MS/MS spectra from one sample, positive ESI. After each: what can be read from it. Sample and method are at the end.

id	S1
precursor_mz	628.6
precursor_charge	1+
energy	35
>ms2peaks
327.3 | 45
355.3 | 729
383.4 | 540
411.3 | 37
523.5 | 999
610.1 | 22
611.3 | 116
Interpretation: Tentative composition C37H74NO6+. Elutes at 102.4 min.

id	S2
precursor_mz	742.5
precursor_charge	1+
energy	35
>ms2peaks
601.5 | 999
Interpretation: Tentative composition C41H77NO8P+. Class: Glycerophospholipids. Elutes at 102.9 min.

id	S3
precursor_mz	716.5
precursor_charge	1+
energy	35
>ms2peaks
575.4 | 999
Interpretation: Tentative composition C39H75NO8P+. This scan alone may not settle the call. Elutes at 100.6 min.

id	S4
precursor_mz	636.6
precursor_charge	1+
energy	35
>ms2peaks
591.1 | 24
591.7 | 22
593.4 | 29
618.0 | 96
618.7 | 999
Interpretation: Tentative composition C41H82NO3+. This scan alone may not settle the call. Elutes at 102.5 min.

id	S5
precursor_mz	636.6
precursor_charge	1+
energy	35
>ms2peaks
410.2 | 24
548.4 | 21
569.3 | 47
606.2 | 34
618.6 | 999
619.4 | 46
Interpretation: Tentative composition C41H82NO3+. This scan alone may not settle the call. Elutes at 102.9 min.

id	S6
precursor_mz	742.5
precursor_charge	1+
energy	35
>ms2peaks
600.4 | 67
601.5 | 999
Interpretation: Tentative composition C41H77NO8P+. Elutes at 100.1 min.

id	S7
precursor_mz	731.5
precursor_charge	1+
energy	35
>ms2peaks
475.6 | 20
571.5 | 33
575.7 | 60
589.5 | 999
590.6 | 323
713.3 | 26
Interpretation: Tentative composition C40H77NO8P+. The selected precursor is its M+1 isotope peak. Elutes at 100.5 min.

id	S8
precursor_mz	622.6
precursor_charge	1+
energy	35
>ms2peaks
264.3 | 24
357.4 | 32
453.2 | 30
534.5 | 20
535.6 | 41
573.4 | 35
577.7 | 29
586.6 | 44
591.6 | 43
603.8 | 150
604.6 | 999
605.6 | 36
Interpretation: Tentatively the lipid Cer 40:0;O3 (C40H81NO4, [M+H-H2O]+). Elutes at 102.9 min.

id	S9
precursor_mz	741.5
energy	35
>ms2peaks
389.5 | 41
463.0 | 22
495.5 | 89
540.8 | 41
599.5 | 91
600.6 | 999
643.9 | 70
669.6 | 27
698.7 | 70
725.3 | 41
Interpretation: Tentative composition C41H75NO8P+. The selected precursor is its M+1 isotope peak. Elutes at 101.4 min.

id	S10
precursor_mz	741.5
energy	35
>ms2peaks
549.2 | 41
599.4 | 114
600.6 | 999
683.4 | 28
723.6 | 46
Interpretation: Tentative composition C41H75NO8P+. The selected precursor is its M+1 isotope peak. Elutes at 100.2 min.

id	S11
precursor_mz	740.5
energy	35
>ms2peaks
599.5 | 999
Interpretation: Tentative composition C41H75NO8P+. Class: Glycerophospholipids. Elutes at 100.1 min.

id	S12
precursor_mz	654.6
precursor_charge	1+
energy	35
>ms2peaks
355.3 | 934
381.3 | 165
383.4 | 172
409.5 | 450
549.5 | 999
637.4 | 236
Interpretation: Tentative composition C39H76NO6+. Elutes at 102.9 min.

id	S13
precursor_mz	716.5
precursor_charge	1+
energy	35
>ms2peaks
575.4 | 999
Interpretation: Tentative composition C39H75NO8P+. This scan alone may not settle the call. Elutes at 101.4 min.

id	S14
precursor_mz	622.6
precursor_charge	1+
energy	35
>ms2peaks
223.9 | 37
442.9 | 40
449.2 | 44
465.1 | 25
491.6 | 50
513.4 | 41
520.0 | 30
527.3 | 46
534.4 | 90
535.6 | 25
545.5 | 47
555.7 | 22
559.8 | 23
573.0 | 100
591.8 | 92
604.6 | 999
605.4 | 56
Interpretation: Tentative composition C40H80NO3+. This scan alone may not settle the call. Elutes at 103.7 min.

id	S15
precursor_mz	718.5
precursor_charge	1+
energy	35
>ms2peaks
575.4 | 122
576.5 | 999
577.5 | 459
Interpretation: Tentative composition C39H77NO8P+. Elutes at 100.8 min.

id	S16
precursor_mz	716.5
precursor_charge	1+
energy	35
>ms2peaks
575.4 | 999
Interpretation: Tentative composition C39H75NO8P+. This scan alone may not settle the call. Elutes at 102.2 min.

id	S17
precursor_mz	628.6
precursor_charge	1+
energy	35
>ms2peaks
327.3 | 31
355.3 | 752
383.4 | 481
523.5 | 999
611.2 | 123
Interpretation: Tentative composition C37H74NO6+. This scan alone may not settle the call. Elutes at 101.6 min.

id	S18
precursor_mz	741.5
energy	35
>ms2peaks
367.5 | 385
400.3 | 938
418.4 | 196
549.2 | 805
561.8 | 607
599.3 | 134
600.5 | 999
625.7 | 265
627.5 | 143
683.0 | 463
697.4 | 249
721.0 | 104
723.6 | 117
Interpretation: Tentative composition C41H75NO8P+. The selected precursor is its M+1 isotope peak. Elutes at 101.5 min.

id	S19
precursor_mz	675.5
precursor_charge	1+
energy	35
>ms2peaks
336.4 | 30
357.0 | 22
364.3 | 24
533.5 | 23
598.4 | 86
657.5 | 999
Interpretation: Tentative composition C37H76N2O6P+. Elutes at 100.6 min.

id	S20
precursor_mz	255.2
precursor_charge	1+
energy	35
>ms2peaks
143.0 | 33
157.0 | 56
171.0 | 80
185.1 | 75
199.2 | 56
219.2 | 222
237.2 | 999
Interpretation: Tentative composition C16H31O2+. This scan alone may not settle the call. Elutes at 102.1 min.

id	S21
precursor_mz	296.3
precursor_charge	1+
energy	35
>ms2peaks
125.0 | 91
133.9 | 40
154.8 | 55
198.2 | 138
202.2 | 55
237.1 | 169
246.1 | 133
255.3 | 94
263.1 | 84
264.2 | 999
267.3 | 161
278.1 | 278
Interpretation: Tentative composition C18H34NO2+. This ion alone may not settle the call. Elutes at 102.2 min.

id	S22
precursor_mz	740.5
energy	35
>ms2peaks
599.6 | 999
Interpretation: Tentative composition C41H75NO8P+. This scan alone may not settle the call. Elutes at 101.3 min.

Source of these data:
Listed for the study as a whole: food metagenome, blank sample
Acquired on: LTQ-FT (Thermo Fisher Scientific)
Sample: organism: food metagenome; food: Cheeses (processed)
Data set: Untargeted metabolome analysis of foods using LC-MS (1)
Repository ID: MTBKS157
